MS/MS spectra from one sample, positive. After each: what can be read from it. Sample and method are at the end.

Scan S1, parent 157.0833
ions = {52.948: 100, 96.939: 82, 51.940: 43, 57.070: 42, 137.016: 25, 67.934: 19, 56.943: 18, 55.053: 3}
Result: Likely inorganic or metal-containing ion.

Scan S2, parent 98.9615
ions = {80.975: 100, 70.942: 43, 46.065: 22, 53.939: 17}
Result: Likely inorganic or metal-containing ion.

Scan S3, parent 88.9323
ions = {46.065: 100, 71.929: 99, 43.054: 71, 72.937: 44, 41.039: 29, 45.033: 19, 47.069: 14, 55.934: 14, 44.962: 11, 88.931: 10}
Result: Reads as iron adduct ion (FeHO2+).

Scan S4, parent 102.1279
ions = {58.065: (100, "C3H8N+ (loss of C3H8)"), 46.065: (78, "C2H8N+ (loss of C4H8)"), 74.096: (75, "C4H12N+ (loss of C2H4)"), 102.128: (62, "C6H16N+ (precursor)"), 72.080: (19, "C4H10N+ (loss of C2H6)"), 44.049: (14, "C2H6N+ (loss of C4H10)"), 57.069: (13, "C4H9+ (loss of C2H7N)"), 46.029: 9, 75.021: 4, 41.038: 3}
Result: Likely Triethylamine, CCN(CC)CC (C6H15N, [M+H]+).
Candidates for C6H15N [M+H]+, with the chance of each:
  Triethylamine, CCN(CC)CC (0.80)
  none of these (0.20)

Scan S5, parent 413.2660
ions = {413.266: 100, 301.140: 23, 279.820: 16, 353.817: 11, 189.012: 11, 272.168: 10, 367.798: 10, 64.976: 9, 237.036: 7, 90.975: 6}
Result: Tentative composition C24H38NaO4+.

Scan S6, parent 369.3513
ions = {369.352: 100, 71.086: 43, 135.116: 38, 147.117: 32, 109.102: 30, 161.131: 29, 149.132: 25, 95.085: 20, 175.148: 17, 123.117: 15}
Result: Ion formula C27H45+; adduct and structure open.

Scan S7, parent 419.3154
ions = {71.086: (100, "C5H11+"), 57.070: (57, "C4H9+"), 85.102: (46, "C6H13+"), 149.022: 38, 351.293: 8, 150.025: 7, 90.973: 6, 324.806: 4, 373.101: 4, 64.978: 4}
Result: Tentative composition C26H43O4+. This spectrum alone may not be enough to confirm it.

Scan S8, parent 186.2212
ions = {186.221: (100, "C12H28N+ (precursor)"), 130.160: 40, 57.070: (36, "C4H9+"), 41.039: (20, "C3H5+"), 74.096: (13, "C4H12N+"), 128.143: (6, "C8H18N+ (loss of C4H10)"), 86.095: 4, 84.958: 2, 170.067: 2, 140.140: 2}
Result: Tentative composition C12H28N+. This spectrum alone may not be enough to confirm it.

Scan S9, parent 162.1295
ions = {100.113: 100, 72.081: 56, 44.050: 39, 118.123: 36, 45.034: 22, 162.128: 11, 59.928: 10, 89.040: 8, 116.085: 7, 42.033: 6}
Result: Fragments with one fitting formula: 72.081 C4H10N+, 44.050 C2H6N+.

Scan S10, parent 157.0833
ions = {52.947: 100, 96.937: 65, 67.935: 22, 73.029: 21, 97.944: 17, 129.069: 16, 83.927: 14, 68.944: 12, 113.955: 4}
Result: Likely inorganic or metal-containing ion.

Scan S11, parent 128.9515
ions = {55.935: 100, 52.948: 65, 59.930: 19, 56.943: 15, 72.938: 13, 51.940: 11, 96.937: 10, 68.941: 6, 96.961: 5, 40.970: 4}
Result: Likely inorganic or metal-containing ion.

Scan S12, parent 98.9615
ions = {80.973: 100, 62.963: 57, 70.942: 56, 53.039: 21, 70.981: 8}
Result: Likely inorganic or metal-containing ion.

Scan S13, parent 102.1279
ions = {58.066: (100, "C3H8N+ (loss of C3H8)"), 102.128: (69, "C6H16N+ (precursor)"), 74.097: (64, "C4H12N+ (loss of C2H4)"), 46.066: (39, "C2H8N+ (loss of C4H8)"), 72.080: (18, "C4H10N+ (loss of C2H6)"), 44.050: (15, "C2H6N+ (loss of C4H10)"), 46.029: 5, 41.040: 5, 57.070: (5, "C4H9+ (loss of C2H7N)")}
Result: Likely Triethylamine, CCN(CC)CC (C6H15N, [M+H]+).
Candidates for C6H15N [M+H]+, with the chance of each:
  Triethylamine, CCN(CC)CC (0.80)
  none of these (0.20)

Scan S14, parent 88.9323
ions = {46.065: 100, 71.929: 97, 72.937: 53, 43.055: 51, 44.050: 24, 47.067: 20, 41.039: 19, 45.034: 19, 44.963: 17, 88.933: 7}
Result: Reads as iron adduct ion (FeHO2+).

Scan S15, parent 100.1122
ions = {44.050: (100, "C2H6N+ (loss of C4H8)"), 72.081: (34, "C4H10N+ (loss of C2H4)"), 100.113: (29, "C6H14N+ (precursor)"), 55.055: 29, 58.029: 28, 70.065: (13, "C4H8N+ (loss of C2H6)"), 72.937: 13, 55.935: 9, 69.034: 7, 71.929: 7}
Result: Tentative composition C6H14N+. This spectrum alone may not be enough to confirm it.
Candidates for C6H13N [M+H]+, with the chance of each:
  CC1CCCCN1 (0.09)
  Cyclohexylamine, NC1CCCCC1 (0.05)
  none of these (0.86)

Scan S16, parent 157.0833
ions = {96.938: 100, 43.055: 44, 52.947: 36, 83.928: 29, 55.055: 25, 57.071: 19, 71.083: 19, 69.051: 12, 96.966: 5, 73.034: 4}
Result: Likely inorganic or metal-containing ion. This scan alone may not settle the call.

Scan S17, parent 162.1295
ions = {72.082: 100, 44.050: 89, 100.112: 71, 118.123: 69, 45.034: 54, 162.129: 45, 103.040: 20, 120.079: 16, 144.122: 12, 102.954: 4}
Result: Fragments with one fitting formula: 100.112 C6H14N+.

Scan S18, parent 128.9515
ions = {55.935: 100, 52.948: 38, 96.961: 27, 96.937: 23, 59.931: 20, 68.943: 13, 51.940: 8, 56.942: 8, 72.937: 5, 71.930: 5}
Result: Likely inorganic or metal-containing ion.

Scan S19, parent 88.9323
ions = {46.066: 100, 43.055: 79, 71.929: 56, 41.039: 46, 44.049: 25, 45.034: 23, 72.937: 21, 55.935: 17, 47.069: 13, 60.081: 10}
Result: Reads as iron adduct ion (FeHO2+).

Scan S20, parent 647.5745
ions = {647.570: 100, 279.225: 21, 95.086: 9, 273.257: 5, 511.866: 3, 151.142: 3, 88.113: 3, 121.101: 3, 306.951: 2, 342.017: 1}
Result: Fragments with one fitting formula: 121.101 C9H13+, 95.086 C7H11+.

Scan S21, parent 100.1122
ions = {44.050: (100, "C2H6N+ (loss of C4H8)"), 58.030: 42, 55.054: (36, "C4H7+ (loss of C2H7N)"), 72.081: (36, "C4H10N+ (loss of C2H4)"), 71.930: 22, 100.112: (21, "C6H14N+ (precursor)"), 72.938: 13, 41.040: 12, 69.033: 6, 82.065: 4}
Result: Tentative composition C6H14N+. This spectrum alone may not be enough to confirm it.
Candidates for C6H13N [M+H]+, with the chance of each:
  CC1CCCCN1 (0.09)
  Cyclohexylamine, NC1CCCCC1 (0.05)
  none of these (0.86)

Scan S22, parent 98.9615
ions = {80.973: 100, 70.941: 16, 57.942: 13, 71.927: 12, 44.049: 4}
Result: Likely inorganic or metal-containing ion.

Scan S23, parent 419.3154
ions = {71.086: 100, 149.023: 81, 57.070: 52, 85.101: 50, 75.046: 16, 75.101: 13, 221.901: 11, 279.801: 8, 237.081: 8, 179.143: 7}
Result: Ranked ion formulas (unconfirmed): C26H43O4+ 0.86. If right, neutral C26H42O4, [M+H]+. If C26H43O4+: fragment formulas: 179.143 C12H19O+, 149.023 C8H5O3+, 85.101 C6H13+, 71.086 C5H11+, 57.070 C4H9+. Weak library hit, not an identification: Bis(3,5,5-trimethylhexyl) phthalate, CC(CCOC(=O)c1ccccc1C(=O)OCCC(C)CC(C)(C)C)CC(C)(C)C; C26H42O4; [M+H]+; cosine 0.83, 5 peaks.

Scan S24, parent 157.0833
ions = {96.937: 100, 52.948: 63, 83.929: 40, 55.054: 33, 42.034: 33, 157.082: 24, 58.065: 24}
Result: Likely inorganic or metal-containing ion.

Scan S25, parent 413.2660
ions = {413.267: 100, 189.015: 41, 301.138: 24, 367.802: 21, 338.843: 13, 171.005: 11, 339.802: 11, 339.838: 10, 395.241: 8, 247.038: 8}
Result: Tentatively Diisooctyl phthalate, CC(C)CCCCCOC(=O)c1ccccc1C(=O)OCCCCCC(C)C or a related isomer (C24H38O4, [M+Na]+).

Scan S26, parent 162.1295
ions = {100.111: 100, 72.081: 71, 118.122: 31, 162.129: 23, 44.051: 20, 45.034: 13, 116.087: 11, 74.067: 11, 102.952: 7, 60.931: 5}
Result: Mass differences fit C2H6O to 116.087. Fragments with one fitting formula: 100.111 C6H14N+, 72.081 C4H10N+.

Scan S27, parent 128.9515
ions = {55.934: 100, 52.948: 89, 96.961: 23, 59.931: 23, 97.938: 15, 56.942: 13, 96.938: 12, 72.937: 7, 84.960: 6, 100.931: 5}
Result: Likely inorganic or metal-containing ion.

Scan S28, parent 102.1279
ions = {58.065: (100, "C3H8N+ (loss of C3H8)"), 102.127: (60, "C6H16N+ (precursor)"), 74.097: (37, "C4H12N+ (loss of C2H4)"), 46.065: (36, "C2H8N+ (loss of C4H8)"), 72.081: (23, "C4H10N+ (loss of C2H6)"), 46.028: 10, 41.040: 7, 44.050: (6, "C2H6N+ (loss of C4H10)"), 84.082: 3, 56.049: 3}
Result: Likely Triethylamine, CCN(CC)CC (C6H15N, [M+H]+). Class: Organonitrogen compounds.
Candidates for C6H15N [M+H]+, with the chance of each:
  Triethylamine, CCN(CC)CC (0.80)
  none of these (0.20)

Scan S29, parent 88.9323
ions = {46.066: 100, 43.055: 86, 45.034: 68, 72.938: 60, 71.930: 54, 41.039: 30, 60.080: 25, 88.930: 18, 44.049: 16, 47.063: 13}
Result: Reads as iron adduct ion (FeHO2+).

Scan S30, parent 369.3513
ions = {369.352: (100, "C27H45+ (precursor)"), 135.117: (99, "C10H15+"), 161.132: (76, "C12H17+"), 147.116: (70, "C11H15+"), 109.101: (63, "C8H13+"), 95.086: 62, 81.070: (58, "C6H9+"), 57.071: 40, 83.085: (37, "C6H11+"), 193.191: 26}
Result: Tentatively 5-beta-cholestan-3-beta,6-beta-diol, CC(C)CCCC(C)C1CCC2C3CC(O)C4CC(O)CCC4(C)C3CCC12C or a related isomer (C27H48O2, [M+H-2H2O]+). Class: Steroids and steroid derivatives.

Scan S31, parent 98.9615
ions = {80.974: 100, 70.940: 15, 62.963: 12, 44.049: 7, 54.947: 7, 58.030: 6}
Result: Likely inorganic or metal-containing ion.

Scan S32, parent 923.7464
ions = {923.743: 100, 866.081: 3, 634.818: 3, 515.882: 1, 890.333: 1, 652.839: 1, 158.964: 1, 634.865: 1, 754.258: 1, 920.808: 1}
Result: Tentative composition C57H104KO6+.

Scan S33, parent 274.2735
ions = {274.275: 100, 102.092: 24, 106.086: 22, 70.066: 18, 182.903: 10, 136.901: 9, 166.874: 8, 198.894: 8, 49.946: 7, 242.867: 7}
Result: Tentatively Lauryldiethanolamine, CCCCCCCCCCCCN(CCO)CCO or a related isomer (C16H35NO2, [M+H]+).

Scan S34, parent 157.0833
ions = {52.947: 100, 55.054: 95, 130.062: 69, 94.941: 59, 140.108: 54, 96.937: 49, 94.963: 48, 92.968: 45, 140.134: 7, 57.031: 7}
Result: Likely inorganic or metal-containing ion. This scan alone may not settle the call.

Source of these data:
Sample origin: Homo sapiens
Mass spectrometer: 6545 Q-TOF LC/MS
Study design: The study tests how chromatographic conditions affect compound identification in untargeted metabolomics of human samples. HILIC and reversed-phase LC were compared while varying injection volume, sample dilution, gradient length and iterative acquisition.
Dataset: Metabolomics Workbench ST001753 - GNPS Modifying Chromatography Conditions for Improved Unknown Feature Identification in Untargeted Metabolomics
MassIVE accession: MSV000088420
